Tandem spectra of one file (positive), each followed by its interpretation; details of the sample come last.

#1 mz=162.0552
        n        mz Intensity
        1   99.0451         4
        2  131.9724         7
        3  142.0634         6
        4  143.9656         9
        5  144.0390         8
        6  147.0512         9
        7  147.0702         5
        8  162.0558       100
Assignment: Ion formula probably C9H8NO2+. This scan alone may not settle the call. tR 2.4 min.

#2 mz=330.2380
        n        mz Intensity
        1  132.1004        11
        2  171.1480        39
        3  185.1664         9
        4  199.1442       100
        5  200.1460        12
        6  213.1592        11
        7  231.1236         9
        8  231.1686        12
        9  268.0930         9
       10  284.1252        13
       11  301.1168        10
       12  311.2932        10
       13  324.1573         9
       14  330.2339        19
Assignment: Ion C16H32N3O4+, likely [M+H]+ of C16H31N3O4; structure open. Confidence 0.75. tR 2.4 min.
Peak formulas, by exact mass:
- 213.1592 C11H21N2O2+
- 199.1442 C10H19N2O2+
- 171.1480 C9H19N2O+
Possible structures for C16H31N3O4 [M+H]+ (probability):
- 0.07 COC(=O)C(NC(=O)C(NC(=O)C(N)C(C)C)C(C)C)C(C)C
- 0.04 Val-Val-Ile, CCC(C)C(NC(=O)C(NC(=O)C(N)C(C)C)C(C)C)C(=O)O
- 0.89 something else

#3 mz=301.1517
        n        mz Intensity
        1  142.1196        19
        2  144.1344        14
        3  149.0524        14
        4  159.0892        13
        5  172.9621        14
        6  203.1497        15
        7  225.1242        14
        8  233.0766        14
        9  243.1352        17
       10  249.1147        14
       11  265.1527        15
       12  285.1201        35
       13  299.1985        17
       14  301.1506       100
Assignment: Ion formula probably C15H22N2NaO3+. tR 2.4 min.

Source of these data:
Organism or sample type: Mus musculus
Acquired on: maXis
Preparation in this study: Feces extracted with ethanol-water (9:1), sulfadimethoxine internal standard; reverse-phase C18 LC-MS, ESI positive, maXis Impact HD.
Sample: strain: FVB; time: 2-3 months; health: TGFbrko; antibiotics: none; material: feces; treatment: normal chow diet; method: reverse phase C18, ESI positive, maXis Impact HD; extract: ethanol-water (9:1)
Dataset: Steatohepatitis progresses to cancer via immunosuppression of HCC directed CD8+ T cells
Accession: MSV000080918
